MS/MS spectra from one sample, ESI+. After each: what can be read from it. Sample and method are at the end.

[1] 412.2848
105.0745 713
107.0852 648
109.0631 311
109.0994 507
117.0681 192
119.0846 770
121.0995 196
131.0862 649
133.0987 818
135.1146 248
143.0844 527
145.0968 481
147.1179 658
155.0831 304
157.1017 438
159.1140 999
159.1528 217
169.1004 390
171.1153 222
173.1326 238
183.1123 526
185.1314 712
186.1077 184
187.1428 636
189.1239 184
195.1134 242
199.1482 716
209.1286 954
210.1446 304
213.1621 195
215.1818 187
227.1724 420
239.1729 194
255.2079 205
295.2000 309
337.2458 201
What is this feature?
Ion formula probably C26H38NO3+. Some main peaks are unassigned, so the spectrum may be mixed. RT = 30.2 min

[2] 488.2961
100.0726 46
105.0652 37
109.0592 58
131.0855 37 C10H11+
154.0556 37
163.0087 43
179.0747 39
182.1740 38
183.0648 46 C9H11O4+
183.1068 50
184.0797 39
187.1160 39
189.1154 89 C12H15NO+•
225.1548 39
243.1706 41 C15H24NaO+
263.1750 56
287.1148 46 C14H18NNaO4+•
295.2367 43
337.2456 45
390.2638 160
390.3216 37
391.2778 44
392.2585 137
395.2480 52
397.2294 41
410.2603 42
413.2693 353
414.2635 200
434.2549 257
435.2480 84
436.2646 66 C22H39NNaO6+
452.2626 67
454.2539 64
470.2876 356 C26H41NNaO5+
471.2903 76
488.2967 999 C26H43NNaO6+ (precursor)
Which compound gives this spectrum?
Ion formula probably C26H43NNaO6+. This scan alone may not settle the call. (p = 0.74). RT = 30.2 min.
Structure candidates for C26H43NO6 [M+Na]+, most likely first: glycocholic acid, CC(CCC(=O)NCC(=O)O)C1CCC2C3C(O)CC4CC(O)CCC4(C)C3CC(O)C12C: 10% | CC(CCC(=O)NCC(=O)O)C1CCC2C3CC(O)C4CC(O)CCC4(C)C3CC(O)C12C: 3% | not listed: 87%

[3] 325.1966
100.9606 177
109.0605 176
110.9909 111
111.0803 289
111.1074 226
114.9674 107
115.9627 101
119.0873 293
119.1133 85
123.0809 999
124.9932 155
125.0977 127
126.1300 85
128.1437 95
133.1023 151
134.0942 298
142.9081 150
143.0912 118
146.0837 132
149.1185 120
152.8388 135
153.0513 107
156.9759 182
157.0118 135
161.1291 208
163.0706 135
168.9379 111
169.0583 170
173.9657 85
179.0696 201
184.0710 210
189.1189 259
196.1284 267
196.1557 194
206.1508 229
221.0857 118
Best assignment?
By mass alone: 133.1023 C10H13+, 128.1437 C8H18N+. No formula scored well. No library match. RT = 29.9 min

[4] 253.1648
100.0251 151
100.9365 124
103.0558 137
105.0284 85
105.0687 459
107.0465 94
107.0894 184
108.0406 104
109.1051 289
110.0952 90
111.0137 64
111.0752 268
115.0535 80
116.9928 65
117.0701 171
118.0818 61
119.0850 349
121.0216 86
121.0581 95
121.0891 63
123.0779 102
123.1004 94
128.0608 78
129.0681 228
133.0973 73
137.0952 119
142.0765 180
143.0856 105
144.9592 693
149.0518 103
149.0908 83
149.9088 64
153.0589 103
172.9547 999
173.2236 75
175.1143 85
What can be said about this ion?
No formula scored well. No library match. RT = 30.4 min

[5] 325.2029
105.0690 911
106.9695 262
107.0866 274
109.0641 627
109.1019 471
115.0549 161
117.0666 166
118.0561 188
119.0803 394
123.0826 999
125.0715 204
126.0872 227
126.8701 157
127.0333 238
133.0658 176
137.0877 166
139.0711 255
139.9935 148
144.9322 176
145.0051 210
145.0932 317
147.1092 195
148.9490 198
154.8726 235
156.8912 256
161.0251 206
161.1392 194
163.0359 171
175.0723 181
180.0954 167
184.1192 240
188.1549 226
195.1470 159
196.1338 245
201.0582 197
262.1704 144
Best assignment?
By mass alone: 161.1392 C6H17N4O+, 119.0803 C4H11N2O2+, 115.0549 C9H7+, 109.1019 C8H13+, 107.0866 C8H11+. No formula scored well. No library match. RT = 30.3 min

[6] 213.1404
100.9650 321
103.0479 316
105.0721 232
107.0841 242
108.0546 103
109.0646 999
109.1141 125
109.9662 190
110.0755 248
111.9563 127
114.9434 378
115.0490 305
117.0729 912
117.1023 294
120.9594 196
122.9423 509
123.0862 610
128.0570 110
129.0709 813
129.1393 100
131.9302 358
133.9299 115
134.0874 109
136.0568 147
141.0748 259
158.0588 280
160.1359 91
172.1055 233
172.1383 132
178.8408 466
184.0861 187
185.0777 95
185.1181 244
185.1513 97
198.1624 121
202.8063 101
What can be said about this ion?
By mass alone: 129.0709 C10H9+. No formula scored well. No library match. RT = 30.4 min

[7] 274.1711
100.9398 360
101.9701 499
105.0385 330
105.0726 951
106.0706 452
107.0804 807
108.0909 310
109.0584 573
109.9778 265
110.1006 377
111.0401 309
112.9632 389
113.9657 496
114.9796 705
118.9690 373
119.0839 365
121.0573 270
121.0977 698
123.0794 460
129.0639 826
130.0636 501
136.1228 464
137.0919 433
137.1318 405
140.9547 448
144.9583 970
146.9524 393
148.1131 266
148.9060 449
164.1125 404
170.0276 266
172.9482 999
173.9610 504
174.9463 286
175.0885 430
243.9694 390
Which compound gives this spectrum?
By mass alone: 107.0804 C3H11N2O2+. No formula scored well. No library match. RT = 30.0 min

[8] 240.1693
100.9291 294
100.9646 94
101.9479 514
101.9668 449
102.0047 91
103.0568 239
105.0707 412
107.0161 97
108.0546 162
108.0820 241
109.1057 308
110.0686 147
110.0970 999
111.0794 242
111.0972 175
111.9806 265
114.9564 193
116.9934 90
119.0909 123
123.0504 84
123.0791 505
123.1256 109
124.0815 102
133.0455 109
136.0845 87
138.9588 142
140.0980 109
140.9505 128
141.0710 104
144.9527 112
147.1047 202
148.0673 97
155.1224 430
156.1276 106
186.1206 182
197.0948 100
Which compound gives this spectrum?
By mass alone: 110.0970 C7H12N+. No formula scored well. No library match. RT = 29.9 min

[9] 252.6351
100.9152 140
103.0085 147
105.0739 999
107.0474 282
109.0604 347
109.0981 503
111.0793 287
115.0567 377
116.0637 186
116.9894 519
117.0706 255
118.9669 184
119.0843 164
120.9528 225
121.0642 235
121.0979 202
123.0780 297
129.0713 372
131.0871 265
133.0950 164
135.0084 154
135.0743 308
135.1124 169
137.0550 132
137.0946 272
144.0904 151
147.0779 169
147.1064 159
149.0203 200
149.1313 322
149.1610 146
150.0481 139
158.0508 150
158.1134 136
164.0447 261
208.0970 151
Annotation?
No formula scored well. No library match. RT = 30.3 min

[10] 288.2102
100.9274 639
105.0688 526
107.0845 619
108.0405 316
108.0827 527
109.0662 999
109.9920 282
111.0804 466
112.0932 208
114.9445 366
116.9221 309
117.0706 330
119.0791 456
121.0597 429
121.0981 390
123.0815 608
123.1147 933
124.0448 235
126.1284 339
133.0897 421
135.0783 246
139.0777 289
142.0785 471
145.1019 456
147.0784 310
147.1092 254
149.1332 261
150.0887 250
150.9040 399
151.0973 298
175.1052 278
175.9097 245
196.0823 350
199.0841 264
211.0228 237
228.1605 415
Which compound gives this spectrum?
By mass alone: 126.1284 C8H16N+. No formula scored well. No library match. RT = 30.4 min

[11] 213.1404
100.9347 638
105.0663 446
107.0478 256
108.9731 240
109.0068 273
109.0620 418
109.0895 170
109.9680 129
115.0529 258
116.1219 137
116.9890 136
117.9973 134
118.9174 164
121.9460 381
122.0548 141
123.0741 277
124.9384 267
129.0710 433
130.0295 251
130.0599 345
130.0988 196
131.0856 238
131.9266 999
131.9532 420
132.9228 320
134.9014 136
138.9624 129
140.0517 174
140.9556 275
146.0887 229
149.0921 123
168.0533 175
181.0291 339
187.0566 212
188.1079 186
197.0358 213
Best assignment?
By mass alone: 131.0856 C10H11+, 129.0710 C10H9+. No formula scored well. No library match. RT = 29.8 min

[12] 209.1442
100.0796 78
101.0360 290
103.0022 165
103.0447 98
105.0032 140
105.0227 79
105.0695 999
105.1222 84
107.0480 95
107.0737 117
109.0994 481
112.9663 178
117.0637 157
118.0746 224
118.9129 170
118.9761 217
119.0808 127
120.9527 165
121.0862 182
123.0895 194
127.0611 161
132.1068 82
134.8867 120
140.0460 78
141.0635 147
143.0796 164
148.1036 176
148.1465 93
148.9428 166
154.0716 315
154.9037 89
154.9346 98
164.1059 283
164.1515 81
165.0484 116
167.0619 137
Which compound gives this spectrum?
No formula scored well. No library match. RT = 30.1 min

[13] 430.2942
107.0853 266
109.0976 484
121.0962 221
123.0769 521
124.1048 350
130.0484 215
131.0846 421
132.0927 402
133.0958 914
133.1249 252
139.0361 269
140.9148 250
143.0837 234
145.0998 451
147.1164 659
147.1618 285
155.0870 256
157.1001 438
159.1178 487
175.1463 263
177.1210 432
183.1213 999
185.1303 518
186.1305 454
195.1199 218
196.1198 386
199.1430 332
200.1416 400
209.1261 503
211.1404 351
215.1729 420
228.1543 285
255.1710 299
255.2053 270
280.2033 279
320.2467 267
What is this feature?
The ion is C26H40NO4+. Some main peaks are unassigned, so the spectrum may be mixed. RT = 30.0 min

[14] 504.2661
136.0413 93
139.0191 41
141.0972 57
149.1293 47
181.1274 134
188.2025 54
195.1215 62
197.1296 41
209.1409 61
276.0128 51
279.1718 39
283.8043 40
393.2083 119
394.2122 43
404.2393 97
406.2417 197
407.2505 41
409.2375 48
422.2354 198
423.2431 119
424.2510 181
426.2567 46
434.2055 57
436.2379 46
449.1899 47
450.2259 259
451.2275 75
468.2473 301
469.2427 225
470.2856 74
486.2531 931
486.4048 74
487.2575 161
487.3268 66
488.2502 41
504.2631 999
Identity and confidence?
Losses from the precursor: H2O to 486.2531, 2 H2O to 468.2473. No formula scored well. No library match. RT = 30.2 min

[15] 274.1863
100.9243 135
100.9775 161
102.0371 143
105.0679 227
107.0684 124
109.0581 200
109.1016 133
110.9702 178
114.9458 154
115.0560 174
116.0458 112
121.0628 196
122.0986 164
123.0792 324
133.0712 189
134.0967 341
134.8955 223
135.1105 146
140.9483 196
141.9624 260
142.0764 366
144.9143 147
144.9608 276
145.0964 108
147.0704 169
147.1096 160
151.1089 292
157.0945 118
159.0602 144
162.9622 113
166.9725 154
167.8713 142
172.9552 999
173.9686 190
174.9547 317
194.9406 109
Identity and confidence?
By mass alone: 145.0964 C6H13N2O2+. No formula scored well. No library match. RT = 30.1 min

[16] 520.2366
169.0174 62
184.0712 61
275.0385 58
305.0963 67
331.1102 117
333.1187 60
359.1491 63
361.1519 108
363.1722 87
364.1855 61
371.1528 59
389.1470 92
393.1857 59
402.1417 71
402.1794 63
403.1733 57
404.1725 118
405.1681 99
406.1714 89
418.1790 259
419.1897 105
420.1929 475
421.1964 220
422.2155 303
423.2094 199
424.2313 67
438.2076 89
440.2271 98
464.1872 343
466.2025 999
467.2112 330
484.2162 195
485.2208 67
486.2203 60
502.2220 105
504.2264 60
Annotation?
Losses from the precursor: 2 H2O to 484.2162, 3 H2O to 466.2025. Ranked ion formulas (unconfirmed): C27H38NO7S+ (95% of fragment height). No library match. RT = 30.2 min

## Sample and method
Listed for the study as a whole: rat, mouse
Mass spectrometer: 6530 QTOF/MS
Preparation in this study: Plasma samples from orally dosed animals analysed by LC-MS/MS on an Agilent 6530 QTOF.
Time: 4 h
Material: plasma
Project: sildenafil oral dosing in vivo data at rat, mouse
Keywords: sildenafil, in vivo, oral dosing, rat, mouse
